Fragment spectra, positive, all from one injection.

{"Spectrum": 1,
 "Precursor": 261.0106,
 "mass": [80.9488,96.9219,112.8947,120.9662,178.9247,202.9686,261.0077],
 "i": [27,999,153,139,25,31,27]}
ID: Reads as inorganic or metal-containing ion. (p = 0.80). Retention 0.4 min.

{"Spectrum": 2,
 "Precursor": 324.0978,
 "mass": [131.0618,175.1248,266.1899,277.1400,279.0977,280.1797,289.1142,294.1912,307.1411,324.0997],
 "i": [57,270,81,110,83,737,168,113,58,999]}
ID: The ion is C17H19KNO3+. Another ion of the same compound would help confirm this. Retention 0.7 min.

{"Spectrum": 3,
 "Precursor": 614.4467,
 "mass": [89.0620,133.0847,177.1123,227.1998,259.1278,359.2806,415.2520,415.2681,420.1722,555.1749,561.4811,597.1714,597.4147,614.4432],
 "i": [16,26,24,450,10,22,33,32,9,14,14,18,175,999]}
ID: Tentative composition C30H64NO11+. This spectrum alone may not be enough to confirm it. (p = 0.68). Retention 1.3 min.
Ranked candidates for C30H60O11 [M+NH4]+: CCCCCCCCCCCC(=O)OCCOCCOCCOCCOCCOCCOCCOCCOCCO, p=45%; other, p=55%
Peaks: 177.1123 = C8H17O4+; 227.1998 = C14H27O2+; 415.2520 = C18H39O10+; 614.4432 = precursor

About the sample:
Organism: Homo sapiens
Method: positive mode QTOF
Clinical group: healthy control
Material: fasted plasma
Title: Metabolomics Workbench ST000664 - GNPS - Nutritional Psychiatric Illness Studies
